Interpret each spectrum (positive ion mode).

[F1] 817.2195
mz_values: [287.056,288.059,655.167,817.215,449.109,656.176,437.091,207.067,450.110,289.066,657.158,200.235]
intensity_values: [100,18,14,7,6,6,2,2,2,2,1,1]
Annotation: Ion C38H41O20+, likely [M]+ of C38H41O20; structure open. Elutes at 226 s.
Possible structures for C38H41O20 [M]+ (probability): COc1cc(C=CC(=O)OCC2OC(Oc3cc4c(OC5OC(CO)C(O)C(O)C5O)cc(O)cc4[o+]c3-c3ccc(O)c(O)c3)C(O)C(O)C2O)cc(OC)c1O (0.12) | COc1cc(C=CC(=O)OCC2OC(Oc3cc(O)cc4[o+]c(-c5ccc(O)c(O)c5)c(OC5OC(CO)C(O)C(O)C5O)cc34)C(O)C(O)C2O)cc(OC)c1O (in silico) (0.04) | not listed (0.84)
Fragment ions: 817.215 precursor | 655.167 C32H31O15+ | 449.109 C21H21O11+ | 287.056 C15H11O6+

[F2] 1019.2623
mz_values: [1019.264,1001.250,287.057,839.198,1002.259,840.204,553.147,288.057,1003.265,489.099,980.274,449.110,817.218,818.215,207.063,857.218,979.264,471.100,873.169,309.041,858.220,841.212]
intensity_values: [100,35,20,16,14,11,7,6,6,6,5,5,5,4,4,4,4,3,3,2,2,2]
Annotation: Best ion formula, uncertain: C51H48NaO21+. Elutes at 226 s.
Fragment ions: 1019.264 precursor | 1002.259 C51H47NaO20+• | 1001.250 C51H46NaO20+ (H2O lost) | 873.169 C44H34NaO18+ | 841.212 C45H38NaO15+ | 839.198 C45H36NaO15+ | 309.041 C17H9O6+ | 287.057 C15H11O6+ | 207.063 C9H12NaO4+

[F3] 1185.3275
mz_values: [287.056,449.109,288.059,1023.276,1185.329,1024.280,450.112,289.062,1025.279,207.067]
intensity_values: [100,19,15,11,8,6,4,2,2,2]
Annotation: [M]+ of C55H61O29; a weak lead is Cyanidin 3-(6'',6'''-disinapylsophoroside)-5-glucoside, COc1cc(C=CC(=O)OCC2OC(OC3C(Oc4cc5c(OC6OC(CO)C(O)C(O)C6O)cc(O)cc5[o+]c4-c4ccc(O)c(O)c4)OC(COC(=O)C=Cc4cc(OC)c(O)c(OC)c4)C(O)C3O)C(O)C(O)C2O)cc(OC)c1O or something close to it. Elutes at 239 s.
Fragment ions: 1185.329 precursor | 449.109 C21H21O11+ | 287.056 C15H11O6+

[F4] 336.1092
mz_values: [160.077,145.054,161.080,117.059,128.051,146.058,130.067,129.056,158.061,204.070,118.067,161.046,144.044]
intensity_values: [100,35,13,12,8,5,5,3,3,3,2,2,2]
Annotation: [M+H]+ of C16H17NO7; a weak lead is COn1cc(CC2(O)C(=O)OC3C(O)COC32O)c2ccccc21 or something close to it. Elutes at 255 s.
Possible structures for C16H17NO7 [M+H]+ (probability): COn1cc(CC2(O)C(=O)OC3C(O)COC32O)c2ccccc21 (0.53) | not listed (0.47)
Fragment ions: 160.077 C10H10NO+ | 145.054 C9H7NO+• | 130.067 C9H8N+ | 128.051 C9H6N+ | 117.059 C8H7N+•

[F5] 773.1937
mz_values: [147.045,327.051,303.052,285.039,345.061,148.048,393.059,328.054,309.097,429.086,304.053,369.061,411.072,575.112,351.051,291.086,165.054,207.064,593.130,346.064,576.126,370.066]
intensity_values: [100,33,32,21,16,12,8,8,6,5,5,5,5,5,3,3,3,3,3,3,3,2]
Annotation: Ion C36H37O19+, likely [M+H]+ of C36H36O19; structure open. Likely class: Flavonoids. Elutes at 263 s.
Possible structures for C36H36O19 [M+H]+ (probability): O=C(C=Cc1ccc(O)cc1)OCC1OC(Oc2c(-c3ccc(O)c(O)c3)oc3cc(OC4OC(CO)C(O)C(O)C4O)cc(O)c3c2=O)C(O)C(O)C1O (0.21) | O=C(C=Cc1ccc(O)cc1)OCC1OC(OC2C(Oc3c(-c4ccc(O)c(O)c4)oc4cc(O)cc(O)c4c3=O)OC(CO)C(O)C2O)C(O)C(O)C1O (in silico) (0.03) | not listed (0.76)
Fragment ions: 429.086 C21H17O10+ | 411.072 C21H15O9+ | 345.061 C17H13O8+ | 327.051 C17H11O7+ | 303.052 C15H11O7+ | 147.045 C9H7O2+

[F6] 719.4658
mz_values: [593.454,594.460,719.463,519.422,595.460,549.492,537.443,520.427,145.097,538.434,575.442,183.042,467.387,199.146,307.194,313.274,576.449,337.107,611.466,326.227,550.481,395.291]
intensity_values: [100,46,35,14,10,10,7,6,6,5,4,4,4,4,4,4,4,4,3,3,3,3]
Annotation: Best ion formula, uncertain: C39H69NaO8P+. Another ion of the same compound would help confirm this. Elutes at 521 s.

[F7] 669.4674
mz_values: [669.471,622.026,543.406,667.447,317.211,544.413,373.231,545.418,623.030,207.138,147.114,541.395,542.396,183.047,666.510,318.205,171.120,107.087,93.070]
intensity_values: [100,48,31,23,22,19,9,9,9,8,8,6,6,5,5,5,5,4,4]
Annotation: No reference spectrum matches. Formula: undetermined. By mass alone: 147.114 C6H15N2O2+, 107.087 C8H11+, 93.070 C7H9+. Elutes at 566 s.

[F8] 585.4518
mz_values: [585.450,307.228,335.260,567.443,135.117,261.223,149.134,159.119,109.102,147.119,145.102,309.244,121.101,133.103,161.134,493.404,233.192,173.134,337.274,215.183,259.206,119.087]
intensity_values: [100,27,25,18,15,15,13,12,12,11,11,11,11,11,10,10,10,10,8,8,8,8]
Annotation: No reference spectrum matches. Formula candidates: C35H62NaO5+ 0.16. Mass differences fit H2O to 567.443. By mass alone: 173.134 C13H17+, 161.134 C12H17+, 149.134 C11H17+, 147.119 C11H15+, 145.102 C11H13+, 133.103 C10H13+, 121.101 C9H13+, 119.087 C9H11+, 109.102 C8H13+. Elutes at 585 s.

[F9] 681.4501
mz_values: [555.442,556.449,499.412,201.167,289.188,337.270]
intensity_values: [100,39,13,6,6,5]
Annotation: Ion C38H66O8P+, likely [M+H]+ of C38H65O8P; structure open. Elutes at 588 s.

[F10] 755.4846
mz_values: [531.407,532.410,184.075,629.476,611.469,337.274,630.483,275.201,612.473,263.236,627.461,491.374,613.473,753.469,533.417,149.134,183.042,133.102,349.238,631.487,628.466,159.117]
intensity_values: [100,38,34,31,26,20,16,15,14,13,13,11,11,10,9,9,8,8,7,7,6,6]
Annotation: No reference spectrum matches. Formula: undetermined. By mass alone: 159.117 C12H15+, 149.134 C11H17+, 133.102 C10H13+. Elutes at 589 s.

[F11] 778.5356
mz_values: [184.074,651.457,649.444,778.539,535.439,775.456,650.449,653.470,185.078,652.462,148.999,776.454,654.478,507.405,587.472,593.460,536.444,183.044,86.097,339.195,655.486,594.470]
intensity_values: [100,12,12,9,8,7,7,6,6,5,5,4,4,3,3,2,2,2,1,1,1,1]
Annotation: Ion C44H77NO8P+, likely [M+H]+ of C44H76NO8P; structure open. Elutes at 601 s.
Fragment ions: 778.539 precursor | 651.457 C41H64O4P+ | 649.444 C41H62O4P+ | 535.439 C33H59O5+ | 184.074 C5H15NO4P+

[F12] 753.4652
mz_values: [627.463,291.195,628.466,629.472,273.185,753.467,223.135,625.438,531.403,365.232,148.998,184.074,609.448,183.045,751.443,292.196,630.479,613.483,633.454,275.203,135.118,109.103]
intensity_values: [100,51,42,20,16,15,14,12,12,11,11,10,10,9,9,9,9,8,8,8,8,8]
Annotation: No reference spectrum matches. Formula: undetermined. By mass alone: 135.118 C10H15+. Elutes at 602 s.

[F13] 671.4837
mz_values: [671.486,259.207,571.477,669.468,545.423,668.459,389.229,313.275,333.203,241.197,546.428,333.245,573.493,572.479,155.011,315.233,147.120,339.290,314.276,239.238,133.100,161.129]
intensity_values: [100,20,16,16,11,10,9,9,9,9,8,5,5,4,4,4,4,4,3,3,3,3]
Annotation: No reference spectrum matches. Formula: undetermined. Elutes at 611 s.

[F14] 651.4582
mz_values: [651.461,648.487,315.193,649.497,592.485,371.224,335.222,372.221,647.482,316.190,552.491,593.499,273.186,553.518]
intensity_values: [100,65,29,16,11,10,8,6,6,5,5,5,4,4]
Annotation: Best ion formula, uncertain: C39H64NaO6+. A better scan would help confirm this. Elutes at 619 s.

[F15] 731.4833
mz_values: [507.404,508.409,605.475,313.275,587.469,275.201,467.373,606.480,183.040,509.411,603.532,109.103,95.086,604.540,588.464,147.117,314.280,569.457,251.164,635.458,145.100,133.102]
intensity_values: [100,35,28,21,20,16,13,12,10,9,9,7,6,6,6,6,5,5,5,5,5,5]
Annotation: Best ion formula, uncertain: C40H70NNaO7P+. What was isolated is the M+1 isotope of that ion. Elutes at 627 s.

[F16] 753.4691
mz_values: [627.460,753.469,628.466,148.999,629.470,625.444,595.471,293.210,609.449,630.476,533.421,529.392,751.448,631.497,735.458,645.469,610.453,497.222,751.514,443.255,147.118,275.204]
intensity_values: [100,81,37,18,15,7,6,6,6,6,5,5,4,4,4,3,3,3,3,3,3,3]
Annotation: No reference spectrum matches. Formula candidates: C36H70N2O12P+ 0.13. Elutes at 632 s.

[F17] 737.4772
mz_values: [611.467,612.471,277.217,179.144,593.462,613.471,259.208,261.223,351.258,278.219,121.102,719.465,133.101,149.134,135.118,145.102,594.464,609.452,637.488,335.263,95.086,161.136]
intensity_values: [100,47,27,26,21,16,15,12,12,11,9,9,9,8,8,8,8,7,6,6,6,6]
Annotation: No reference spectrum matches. Formula: undetermined. By mass alone: 145.102 C11H13+, 135.118 C10H15+, 121.102 C9H13+, 95.086 C7H11+. Elutes at 640 s.

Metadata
Source given for the study: food metagenome
Mass spectrometer: maXis
Material: food
Extract: ethanol-water
Method: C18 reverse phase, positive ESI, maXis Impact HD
Dataset: GFOP - Food - Plate1-26;28
